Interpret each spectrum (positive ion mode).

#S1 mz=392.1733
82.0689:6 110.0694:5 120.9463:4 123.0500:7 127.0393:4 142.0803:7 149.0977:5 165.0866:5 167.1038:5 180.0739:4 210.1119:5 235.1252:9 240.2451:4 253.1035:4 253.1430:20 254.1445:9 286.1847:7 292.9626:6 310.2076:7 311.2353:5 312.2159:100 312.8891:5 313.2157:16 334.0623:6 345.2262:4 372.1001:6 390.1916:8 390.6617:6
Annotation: Neutral losses: SO3 to 312.2159. Low-mass fragments fit 149.0977 C10H13O+. No confident formula. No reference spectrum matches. tR 2.2 min.

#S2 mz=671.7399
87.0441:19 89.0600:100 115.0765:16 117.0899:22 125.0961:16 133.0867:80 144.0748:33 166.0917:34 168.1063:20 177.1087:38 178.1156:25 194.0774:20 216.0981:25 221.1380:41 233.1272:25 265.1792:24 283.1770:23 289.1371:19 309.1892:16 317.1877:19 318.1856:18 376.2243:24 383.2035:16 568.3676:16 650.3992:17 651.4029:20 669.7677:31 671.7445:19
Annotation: Low-mass fragments fit 115.0765 C6H11O2+, 89.0600 C4H9O2+, 87.0441 C4H7O2+. No confident formula. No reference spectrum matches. tR 4.0 min.

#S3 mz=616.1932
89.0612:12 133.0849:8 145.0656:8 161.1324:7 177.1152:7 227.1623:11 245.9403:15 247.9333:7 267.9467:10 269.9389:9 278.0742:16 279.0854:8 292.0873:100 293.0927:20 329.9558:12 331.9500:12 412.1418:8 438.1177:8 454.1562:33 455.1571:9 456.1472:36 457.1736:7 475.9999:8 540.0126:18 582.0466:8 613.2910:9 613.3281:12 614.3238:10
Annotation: Neutral losses: C12H20O10 to 292.0873. Low-mass fragments fit 89.0612 C4H9O2+. No confident formula. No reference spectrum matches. tR 4.7 min.

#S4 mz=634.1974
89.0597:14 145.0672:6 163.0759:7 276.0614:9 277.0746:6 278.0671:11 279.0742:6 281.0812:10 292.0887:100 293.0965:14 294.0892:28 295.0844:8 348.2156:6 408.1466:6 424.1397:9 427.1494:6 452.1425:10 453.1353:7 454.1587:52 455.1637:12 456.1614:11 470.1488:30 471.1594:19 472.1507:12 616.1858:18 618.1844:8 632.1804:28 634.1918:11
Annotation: Low-mass fragments fit 89.0597 C4H9O2+. Formula candidates: C24H37NNaO17+ (100% of fragment height); C19H41NO20P+ (100% of fragment height). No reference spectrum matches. tR 4.7 min.

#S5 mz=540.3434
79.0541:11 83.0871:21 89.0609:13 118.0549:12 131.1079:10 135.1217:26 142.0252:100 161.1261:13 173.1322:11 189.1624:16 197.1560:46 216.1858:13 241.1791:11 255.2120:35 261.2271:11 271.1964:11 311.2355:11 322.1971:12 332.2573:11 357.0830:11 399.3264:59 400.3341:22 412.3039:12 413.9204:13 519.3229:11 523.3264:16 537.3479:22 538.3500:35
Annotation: Neutral losses: C2H8NO4P to 399.3264. Low-mass fragments fit 131.1079 C7H15O2+, 89.0609 C4H9O2+, 83.0871 C6H11+, 79.0541 C6H7+. No confident formula. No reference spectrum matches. tR 5.3 min.

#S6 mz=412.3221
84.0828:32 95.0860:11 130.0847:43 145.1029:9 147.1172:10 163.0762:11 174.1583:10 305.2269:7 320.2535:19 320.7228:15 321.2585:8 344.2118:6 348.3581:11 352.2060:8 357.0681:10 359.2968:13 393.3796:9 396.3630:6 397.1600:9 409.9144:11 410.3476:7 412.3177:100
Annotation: Low-mass fragments fit 147.1172 C11H15+, 145.1029 C11H13+, 95.0860 C7H11+. No confident formula. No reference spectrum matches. tR 6.1 min.

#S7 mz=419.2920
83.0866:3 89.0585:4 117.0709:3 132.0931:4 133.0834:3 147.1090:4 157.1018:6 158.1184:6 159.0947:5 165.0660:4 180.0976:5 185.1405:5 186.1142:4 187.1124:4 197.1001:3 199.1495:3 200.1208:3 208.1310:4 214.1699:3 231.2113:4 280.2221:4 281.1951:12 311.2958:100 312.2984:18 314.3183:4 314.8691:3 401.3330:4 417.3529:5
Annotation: Low-mass fragments fit 157.1018 C12H13+. Formula candidates: C24H39N2O4+ (50% of fragment height). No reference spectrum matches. tR 8.3 min.

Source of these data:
Species: Homo sapiens
MS platform: maXis
Study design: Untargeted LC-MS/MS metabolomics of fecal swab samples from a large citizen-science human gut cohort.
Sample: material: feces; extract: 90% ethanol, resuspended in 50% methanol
Data set: AmericanGut3K dataset
Tags: Fecal
Accession: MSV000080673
